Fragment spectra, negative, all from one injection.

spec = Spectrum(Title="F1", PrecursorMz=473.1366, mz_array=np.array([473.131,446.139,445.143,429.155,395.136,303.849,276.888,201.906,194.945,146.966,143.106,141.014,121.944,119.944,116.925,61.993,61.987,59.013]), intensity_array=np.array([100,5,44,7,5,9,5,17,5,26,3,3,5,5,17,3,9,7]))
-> Neutral losses: CO to 445.143. Small ions: 59.013 C2H3O2-. No confident formula. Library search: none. Elutes at 5 s.

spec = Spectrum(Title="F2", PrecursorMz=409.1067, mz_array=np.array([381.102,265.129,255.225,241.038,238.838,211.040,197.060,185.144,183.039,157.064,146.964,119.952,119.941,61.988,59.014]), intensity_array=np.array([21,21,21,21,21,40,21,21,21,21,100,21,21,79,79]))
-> Small ions: 59.014 C2H3O2-. Ranked ion formulas (unconfirmed): C18H21N2O7S-, score 0.27. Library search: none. Elutes at 7 s.

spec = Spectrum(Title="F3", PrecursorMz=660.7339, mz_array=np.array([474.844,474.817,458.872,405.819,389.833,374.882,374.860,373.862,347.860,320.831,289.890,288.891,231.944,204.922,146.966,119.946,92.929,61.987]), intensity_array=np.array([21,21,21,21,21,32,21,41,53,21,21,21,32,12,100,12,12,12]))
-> Reads as inorganic or metal-containing ion. Elutes at 17 s.

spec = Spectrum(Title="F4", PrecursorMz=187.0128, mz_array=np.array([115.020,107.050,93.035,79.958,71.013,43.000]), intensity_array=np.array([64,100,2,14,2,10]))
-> Ranked ion formulas (unconfirmed): C5H7N4S2-, score 0.10. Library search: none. Elutes at 21 s.

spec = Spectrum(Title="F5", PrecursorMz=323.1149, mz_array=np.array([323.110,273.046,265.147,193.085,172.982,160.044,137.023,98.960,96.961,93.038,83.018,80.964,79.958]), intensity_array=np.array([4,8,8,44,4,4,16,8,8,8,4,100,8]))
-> Ranked ion formulas (unconfirmed): C13H23O7S-, score 0.12. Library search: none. Elutes at 24 s.

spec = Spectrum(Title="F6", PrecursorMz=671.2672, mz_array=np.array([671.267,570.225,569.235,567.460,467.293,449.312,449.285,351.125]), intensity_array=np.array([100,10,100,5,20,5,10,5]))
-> Ranked ion formulas (unconfirmed): C28H48O16P-, score 0.42. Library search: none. Elutes at 27 s.

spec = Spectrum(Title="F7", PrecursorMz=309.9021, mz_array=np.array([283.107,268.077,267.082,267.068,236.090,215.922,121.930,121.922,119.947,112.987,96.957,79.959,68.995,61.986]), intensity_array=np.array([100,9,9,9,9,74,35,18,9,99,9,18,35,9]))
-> Reads as inorganic or metal-containing ion. Elutes at 27 s.

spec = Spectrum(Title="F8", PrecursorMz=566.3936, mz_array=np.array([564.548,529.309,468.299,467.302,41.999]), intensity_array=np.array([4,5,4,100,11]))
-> Ranked ion formulas (unconfirmed): C28H56NO10-, score 0.24. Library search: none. Elutes at 27 s.

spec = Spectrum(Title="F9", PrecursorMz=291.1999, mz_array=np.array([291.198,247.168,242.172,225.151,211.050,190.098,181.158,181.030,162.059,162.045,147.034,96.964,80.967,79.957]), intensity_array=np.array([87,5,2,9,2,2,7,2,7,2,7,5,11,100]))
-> Likely formula C15H32O3S ([M-H]-, ion C15H31O3S-). A better scan would help confirm this. Elutes at 29 s.
Structure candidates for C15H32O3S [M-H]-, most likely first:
pentadecane-1-sulfonic acid, CCCCCCCCCCCCCCCS(=O)(=O)O (23%)
something else (77%)
Peak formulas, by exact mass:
m/z 181.158 C12H21O-
m/z 291.198 C15H31O3S- (precursor)

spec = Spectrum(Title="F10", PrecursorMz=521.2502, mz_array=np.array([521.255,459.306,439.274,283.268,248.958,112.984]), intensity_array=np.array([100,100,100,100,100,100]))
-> The ion is C22H41F3O8P-. Another ion of the same compound would help confirm this. Elutes at 30 s.

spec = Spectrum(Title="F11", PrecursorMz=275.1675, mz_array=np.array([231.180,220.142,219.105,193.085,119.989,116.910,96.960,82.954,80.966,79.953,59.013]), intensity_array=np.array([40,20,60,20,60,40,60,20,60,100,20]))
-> Neutral losses: C4H8 to 219.105. Small ions: 59.013 C2H3O2-. No confident formula. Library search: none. Elutes at 30 s.

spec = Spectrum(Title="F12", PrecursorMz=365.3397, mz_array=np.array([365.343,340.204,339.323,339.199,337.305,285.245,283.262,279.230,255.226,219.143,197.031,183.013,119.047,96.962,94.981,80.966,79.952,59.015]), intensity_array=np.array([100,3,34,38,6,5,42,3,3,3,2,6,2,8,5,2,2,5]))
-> Likely formula C24H46O2 ([M-H]-, ion C24H45O2-). A better scan would help confirm this. The spectrum may be mixed. Elutes at 32 s.
Peak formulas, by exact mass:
m/z 59.015 C2H3O2-
m/z 279.230 C18H31O2- (loss of C6H14)
m/z 283.262 C18H35O2- (loss of C6H10)
m/z 339.323 C22H43O2- (loss of C2H2)
m/z 365.343 C24H45O2- (precursor)

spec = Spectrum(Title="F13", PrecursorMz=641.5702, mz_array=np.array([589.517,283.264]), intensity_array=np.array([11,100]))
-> Ranked ion formulas (unconfirmed): C39H77O6-, score 0.87. Assuming C39H77O6-: fragments: 589.517 C38H69O4-, 283.264 C18H35O2-. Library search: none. Elutes at 32 s.

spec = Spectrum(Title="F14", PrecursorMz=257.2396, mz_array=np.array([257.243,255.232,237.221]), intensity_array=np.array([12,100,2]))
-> Ion formula probably C16H31O2-. What was isolated is the M+2 isotope of that ion. Elutes at 33 s.

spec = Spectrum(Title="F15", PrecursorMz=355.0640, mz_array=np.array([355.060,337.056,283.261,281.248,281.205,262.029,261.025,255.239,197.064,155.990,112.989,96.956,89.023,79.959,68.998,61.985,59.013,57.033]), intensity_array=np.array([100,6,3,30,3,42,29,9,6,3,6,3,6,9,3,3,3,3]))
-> Small ions: 89.023 C3H5O3-, 59.013 C2H3O2-, 57.033 C3H5O-. No confident formula. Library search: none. Elutes at 33 s.

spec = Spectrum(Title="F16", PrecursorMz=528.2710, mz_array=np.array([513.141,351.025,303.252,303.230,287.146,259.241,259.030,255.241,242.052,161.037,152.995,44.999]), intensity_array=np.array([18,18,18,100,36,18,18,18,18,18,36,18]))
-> Likely formula C26H44NO8P ([M-H]-, ion C26H43NO8P-). A better scan would help confirm this. Elutes at 39 s.
Structure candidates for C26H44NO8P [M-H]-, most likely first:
CCCCCC=CCC=CCC=CCC=CCCCC(=O)OC(COC=O)COP(=O)(O)OCCN (in silico) (9%)
CCCCCC=CCC=CCC=CCC=CCCCC(=O)OCC(COP(=O)(O)OCCN)OC=O (in silico) (4%)
something else (87%)
Peak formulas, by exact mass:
m/z 44.999 CHO2-
m/z 152.995 C3H6O5P-
m/z 161.037 C6H10O3P-
m/z 259.241 C19H31-
m/z 287.146 C21H19O-
m/z 303.230 C20H31O2-
m/z 303.252 C17H35O4-

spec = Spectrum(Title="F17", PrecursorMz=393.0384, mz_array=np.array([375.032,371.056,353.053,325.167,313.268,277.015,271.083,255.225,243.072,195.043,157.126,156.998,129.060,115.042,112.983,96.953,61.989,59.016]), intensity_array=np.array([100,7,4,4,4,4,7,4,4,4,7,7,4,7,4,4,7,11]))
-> Likely formula C19H16O6S ([M+Na-2H]-, ion C19H14NaO6S-). Another ion of the same compound would help confirm this. The spectrum may be mixed. Elutes at 41 s.
Peak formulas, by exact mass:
m/z 115.042 C5H7O3-
m/z 156.998 C6H5O3S-
m/z 375.032 C19H12NaO5S- (loss of H2O)

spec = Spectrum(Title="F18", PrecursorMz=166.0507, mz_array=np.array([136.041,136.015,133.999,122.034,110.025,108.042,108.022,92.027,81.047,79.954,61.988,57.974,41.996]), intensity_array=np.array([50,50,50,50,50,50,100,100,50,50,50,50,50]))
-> Ion formula probably C8H8NO3-. Elutes at 41 s.
Peak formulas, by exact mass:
m/z 110.025 C5H4NO2- (loss of C3H4O)
m/z 136.041 C7H6NO2- (loss of CH2O)

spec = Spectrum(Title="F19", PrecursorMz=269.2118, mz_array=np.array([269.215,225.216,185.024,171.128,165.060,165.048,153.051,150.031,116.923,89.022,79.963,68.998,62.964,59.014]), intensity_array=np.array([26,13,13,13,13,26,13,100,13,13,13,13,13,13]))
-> Ion formula probably C16H29O3-. A better scan would help confirm this. Some main peaks are unassigned, so the spectrum may be mixed. The spectrum may be mixed. Elutes at 44 s.

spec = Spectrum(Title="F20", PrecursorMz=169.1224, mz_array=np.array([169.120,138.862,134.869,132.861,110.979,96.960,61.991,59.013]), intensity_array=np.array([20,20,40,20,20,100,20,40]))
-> Ion formula probably C10H17O2-. A better scan would help confirm this. Some main peaks are unassigned, so the spectrum may be mixed. Elutes at 45 s.

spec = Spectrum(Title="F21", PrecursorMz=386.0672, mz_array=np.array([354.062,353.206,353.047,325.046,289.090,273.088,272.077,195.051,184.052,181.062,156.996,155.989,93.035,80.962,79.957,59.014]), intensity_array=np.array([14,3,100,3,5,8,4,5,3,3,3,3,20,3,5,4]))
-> Ranked ion formulas (unconfirmed): C15H17FN3O4S2-, score 0.85. The first would be C15H18FN3O4S2 as [M-H]-. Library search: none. The spectrum may be mixed. Elutes at 45 s.

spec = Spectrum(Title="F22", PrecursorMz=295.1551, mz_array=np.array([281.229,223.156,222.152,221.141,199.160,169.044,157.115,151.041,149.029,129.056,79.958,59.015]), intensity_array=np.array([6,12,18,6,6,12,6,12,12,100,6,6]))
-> Ion formula probably C16H23O5-. Elutes at 50 s.
Peak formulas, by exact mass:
m/z 59.015 C2H3O2-
m/z 129.056 C6H9O3-
m/z 151.041 C8H7O3-

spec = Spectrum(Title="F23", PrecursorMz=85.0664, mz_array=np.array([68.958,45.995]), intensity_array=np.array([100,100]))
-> Ion formula probably C5H9O-. Possibly formed in the source. Some main peaks are unassigned, so the spectrum may be mixed. The spectrum may be mixed. Elutes at 53 s.

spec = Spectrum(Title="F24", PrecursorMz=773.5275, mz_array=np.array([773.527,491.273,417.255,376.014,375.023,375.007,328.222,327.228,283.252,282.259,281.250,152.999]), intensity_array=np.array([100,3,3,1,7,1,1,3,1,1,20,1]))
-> Likely formula C42H79O10P ([M-H]-, ion C42H78O10P-). Likely class: Glycerophospholipids. Elutes at 55 s.
Peak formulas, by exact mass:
m/z 281.250 C18H33O2-
m/z 491.273 C24H44O8P-
m/z 773.527 C42H78O10P- (precursor)

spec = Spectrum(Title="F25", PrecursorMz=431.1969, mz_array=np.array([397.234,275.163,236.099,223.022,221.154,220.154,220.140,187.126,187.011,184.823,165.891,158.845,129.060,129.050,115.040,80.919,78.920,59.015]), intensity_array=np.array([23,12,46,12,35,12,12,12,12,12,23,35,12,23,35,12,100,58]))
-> Small ions: 59.015 C2H3O2-. No confident formula. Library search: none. Elutes at 58 s.

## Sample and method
Organism: Homo sapiens
MS platform: ABI Sciex 6600 TripleTOF
Study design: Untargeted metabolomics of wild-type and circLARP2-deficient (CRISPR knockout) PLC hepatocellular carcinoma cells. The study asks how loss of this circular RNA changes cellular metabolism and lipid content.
Run details: material: Cultured cells; genotype: circLARP2 knockout; strain: PLC/PRF/5 (PLC) hepatocellular carcinoma cell line; chromatography: HILIC; ACQUITY UPLC BEH Amide (100 x 2.1mm,1.7um)
Study: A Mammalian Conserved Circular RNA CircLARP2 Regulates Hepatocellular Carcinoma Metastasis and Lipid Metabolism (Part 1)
